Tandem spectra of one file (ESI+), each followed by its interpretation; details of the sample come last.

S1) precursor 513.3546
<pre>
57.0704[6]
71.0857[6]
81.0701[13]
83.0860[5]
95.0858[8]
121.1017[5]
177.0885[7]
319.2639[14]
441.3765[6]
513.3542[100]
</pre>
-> Peaks explained: 319.2639 C21H35O2+, 81.0701 C6H9+. Best ion formula, uncertain: C30H50NaO5+. Elutes at 8.5 min.

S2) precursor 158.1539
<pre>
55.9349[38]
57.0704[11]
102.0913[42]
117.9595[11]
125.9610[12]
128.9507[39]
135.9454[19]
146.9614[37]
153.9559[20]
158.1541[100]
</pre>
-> Mass differences fit C4H8 to 102.0913. Ion C9H20NO+, likely [M+H]+ of C9H19NO; structure open. Some main peaks are unassigned, so the spectrum may be mixed. Elutes at 8.5 min.

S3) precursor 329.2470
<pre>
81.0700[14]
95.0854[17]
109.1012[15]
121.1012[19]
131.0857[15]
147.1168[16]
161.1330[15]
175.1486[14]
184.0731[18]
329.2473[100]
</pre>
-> Small ions: 161.1330 C12H17+, 147.1168 C11H15+, 121.1012 C9H13+, 109.1012 C8H13+, 95.0854 C7H11+. No formula scored well. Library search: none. Elutes at 8.6 min.

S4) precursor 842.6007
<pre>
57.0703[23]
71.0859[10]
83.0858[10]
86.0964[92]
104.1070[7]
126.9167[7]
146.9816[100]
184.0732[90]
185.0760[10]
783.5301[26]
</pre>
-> Mass differences fit C3H9N to 783.5301. Small ions: 104.1070 C5H14NO+, 86.0964 C5H12N+, 83.0858 C6H11+, 71.0859 C5H11+, 57.0703 C4H9+. No formula scored well. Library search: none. Elutes at 8.7 min.

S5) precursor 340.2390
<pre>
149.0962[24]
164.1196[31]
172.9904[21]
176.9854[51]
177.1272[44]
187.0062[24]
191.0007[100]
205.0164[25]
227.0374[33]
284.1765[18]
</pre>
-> Mass differences fit C4H8 to 284.1765. Small ions: 149.0962 C10H13O+. No formula scored well. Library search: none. Elutes at 8.7 min.

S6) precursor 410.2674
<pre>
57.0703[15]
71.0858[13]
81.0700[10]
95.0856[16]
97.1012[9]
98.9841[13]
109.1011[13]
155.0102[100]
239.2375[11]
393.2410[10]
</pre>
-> Mass differences fit NH3 to 393.2410. Assigned ions: 155.0102 C3H8O5P+, 95.0856 C7H11+, 57.0703 C4H9+. [M+NH4]+ of C19H37O6P; a weak lead is CPA(16:0/0:0), CCCCCCCCCCCCCCCC(=O)OCC1COP(=O)(O)O1 or something close to it. Class: Glycerophospholipids. Elutes at 8.8 min.
Structure candidates for C19H37O6P [M+NH4]+, most likely first: CPA(16:0/0:0), CCCCCCCCCCCCCCCC(=O)OCC1COP(=O)(O)O1 (41%); not listed (59%)

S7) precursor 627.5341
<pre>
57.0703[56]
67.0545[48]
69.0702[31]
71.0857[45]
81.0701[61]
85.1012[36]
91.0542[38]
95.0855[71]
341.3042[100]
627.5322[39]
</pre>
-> Best ion formula, uncertain: C41H71O4+. Elutes at 9.0 min.

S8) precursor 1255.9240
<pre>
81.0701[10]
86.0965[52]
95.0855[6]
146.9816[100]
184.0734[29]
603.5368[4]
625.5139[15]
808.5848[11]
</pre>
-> Small ions: 95.0855 C7H11+, 86.0965 C5H12N+, 81.0701 C6H9+. No formula scored well. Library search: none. Elutes at 9.1 min.

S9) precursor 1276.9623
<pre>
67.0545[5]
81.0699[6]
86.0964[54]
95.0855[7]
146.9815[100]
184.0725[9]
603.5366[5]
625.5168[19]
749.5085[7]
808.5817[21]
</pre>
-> Small ions: 95.0855 C7H11+, 86.0964 C5H12N+, 81.0699 C6H9+. No formula scored well. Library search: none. Elutes at 9.1 min.

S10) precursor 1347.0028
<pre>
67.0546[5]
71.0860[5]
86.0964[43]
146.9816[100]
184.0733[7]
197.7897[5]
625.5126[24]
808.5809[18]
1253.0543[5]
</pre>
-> Small ions: 86.0964 C5H12N+, 71.0860 C5H11+. No formula scored well. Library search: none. Elutes at 9.1 min.

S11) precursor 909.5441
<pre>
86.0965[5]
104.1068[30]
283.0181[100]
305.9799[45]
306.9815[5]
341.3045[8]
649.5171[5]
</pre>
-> A weak lead: PI 38:4, C47H83O13P, [M+Na]+. Another ion of the same compound would help confirm this. Elutes at 9.4 min.

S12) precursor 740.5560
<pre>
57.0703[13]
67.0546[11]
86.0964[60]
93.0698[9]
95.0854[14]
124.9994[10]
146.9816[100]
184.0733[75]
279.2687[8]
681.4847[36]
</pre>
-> Mass differences fit C3H9N to 681.4847. Best ion formula, uncertain: C40H80NNaO7P+. Class: Glycerophospholipids. Elutes at 9.4 min.

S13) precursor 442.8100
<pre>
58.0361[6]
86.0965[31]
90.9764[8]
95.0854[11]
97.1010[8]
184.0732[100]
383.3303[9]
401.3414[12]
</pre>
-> Small ions: 97.1010 C7H13+, 95.0854 C7H11+, 86.0965 C5H12N+. No formula scored well. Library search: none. Elutes at 9.5 min.

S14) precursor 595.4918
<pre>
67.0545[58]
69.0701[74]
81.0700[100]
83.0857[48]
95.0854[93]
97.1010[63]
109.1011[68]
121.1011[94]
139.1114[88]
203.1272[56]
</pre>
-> Fragment formulas: 139.1114 C9H15O+, 121.1011 C9H13+, 95.0854 C7H11+, 81.0700 C6H9+. Ion C36H67O6+, likely [M+H]+ of C36H66O6; structure open. Elutes at 9.5 min.

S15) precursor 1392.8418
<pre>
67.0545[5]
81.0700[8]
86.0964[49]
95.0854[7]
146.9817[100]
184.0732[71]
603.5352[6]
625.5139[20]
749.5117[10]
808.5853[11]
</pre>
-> Small ions: 95.0854 C7H11+, 86.0964 C5H12N+, 81.0700 C6H9+, 67.0545 C5H7+. No formula scored well. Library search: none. Elutes at 9.6 min.

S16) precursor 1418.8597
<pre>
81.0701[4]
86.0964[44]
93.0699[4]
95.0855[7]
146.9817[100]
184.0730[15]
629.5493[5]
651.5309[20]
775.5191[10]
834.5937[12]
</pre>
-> Small ions: 95.0855 C7H11+, 86.0964 C5H12N+. No formula scored well. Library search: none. Elutes at 9.6 min.

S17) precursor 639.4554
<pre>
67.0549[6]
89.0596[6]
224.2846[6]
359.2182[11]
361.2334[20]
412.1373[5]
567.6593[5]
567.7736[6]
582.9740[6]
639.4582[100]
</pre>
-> Small ions: 89.0596 C4H9O2+, 67.0549 C5H7+. No formula scored well. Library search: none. Elutes at 9.7 min.

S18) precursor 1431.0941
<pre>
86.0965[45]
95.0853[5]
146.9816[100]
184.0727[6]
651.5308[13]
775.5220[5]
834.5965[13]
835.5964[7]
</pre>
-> Small ions: 95.0853 C7H11+, 86.0965 C5H12N+. No formula scored well. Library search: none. Elutes at 9.8 min.

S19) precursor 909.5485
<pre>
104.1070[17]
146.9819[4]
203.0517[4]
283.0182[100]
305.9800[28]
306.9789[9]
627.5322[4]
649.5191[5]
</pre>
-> A weak lead: PI 38:4, C47H83O13P, [M+Na]+. Another ion of the same compound would help confirm this. Elutes at 9.9 min.

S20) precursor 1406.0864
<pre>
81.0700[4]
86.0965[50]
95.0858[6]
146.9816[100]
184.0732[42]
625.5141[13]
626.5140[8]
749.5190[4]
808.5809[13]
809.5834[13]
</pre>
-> Small ions: 95.0858 C7H11+, 86.0965 C5H12N+. No formula scored well. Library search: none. Elutes at 10.0 min.

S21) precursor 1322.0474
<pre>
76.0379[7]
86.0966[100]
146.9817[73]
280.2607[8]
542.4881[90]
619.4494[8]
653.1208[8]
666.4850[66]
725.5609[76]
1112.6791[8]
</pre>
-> Best ion formula, uncertain: C72H147N4O12P2+. Another ion of the same compound would help confirm this. Some main peaks are unassigned, so the spectrum may be mixed. Elutes at 10.1 min.

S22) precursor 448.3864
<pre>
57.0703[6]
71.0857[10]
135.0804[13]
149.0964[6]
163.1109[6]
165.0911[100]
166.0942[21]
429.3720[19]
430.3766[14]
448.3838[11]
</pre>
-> Mass differences fit H2O to 430.3766. Best ion formula, uncertain: C29H51O3+. What was isolated is the M+1 isotope of that ion. Elutes at 10.6 min.

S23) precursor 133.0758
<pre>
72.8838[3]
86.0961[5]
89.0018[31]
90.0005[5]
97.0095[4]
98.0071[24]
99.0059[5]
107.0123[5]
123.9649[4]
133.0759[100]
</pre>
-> Composition C8H9N2+; not identified further. Possibly formed in the source. Elutes at 10.7 min.

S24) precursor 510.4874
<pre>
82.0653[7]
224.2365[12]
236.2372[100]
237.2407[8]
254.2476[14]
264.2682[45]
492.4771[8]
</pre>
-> A weak lead: Cer 32:1;O2, C32H63NO3, [M+H]+. Elutes at 10.7 min.

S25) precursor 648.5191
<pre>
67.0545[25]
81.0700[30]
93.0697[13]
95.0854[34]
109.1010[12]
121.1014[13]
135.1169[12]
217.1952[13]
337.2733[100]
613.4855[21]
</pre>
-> Best ion formula, uncertain: C39H70NO6+. Elutes at 10.7 min.

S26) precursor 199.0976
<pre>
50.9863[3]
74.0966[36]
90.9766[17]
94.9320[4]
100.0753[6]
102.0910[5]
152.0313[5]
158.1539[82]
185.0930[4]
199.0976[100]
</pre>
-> No formula scored well. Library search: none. Elutes at 10.8 min.

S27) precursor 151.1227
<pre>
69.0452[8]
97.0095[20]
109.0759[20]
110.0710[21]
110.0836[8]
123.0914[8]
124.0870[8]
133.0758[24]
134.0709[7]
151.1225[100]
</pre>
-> Mass differences fit C2H4 to 123.0914, C3H6 to 109.0759. Best ion formula, uncertain: C9H15N2+. Elutes at 10.8 min.

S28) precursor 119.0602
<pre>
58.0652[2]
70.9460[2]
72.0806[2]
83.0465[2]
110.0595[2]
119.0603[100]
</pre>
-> Best ion formula, uncertain: C7H7N2+. Elutes at 10.8 min.

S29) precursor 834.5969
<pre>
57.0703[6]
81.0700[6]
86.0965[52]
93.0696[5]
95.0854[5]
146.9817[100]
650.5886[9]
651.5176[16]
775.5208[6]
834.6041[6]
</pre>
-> Ion C46H86NNaO8P+, likely [M+Na]+ of C46H86NO8P; structure open. Class: Glycerophospholipids. Elutes at 12.7 min.

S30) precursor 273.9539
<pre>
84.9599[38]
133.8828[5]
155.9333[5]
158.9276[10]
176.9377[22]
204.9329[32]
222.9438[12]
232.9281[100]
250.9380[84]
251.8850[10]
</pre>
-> Reads as inorganic or metal-containing ion. Elutes at 14.1 min.

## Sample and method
Species: Homo sapiens
Acquired on: Q Exactive
Preparation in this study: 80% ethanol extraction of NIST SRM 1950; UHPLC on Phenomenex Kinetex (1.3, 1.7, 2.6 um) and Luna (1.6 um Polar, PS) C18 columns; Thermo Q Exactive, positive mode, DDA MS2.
Dose: dilution factor 1
Extract: 80% ethanol
Method: Kinetex 1.3 um C18
Material: serum (NIST SRM 1950)
Data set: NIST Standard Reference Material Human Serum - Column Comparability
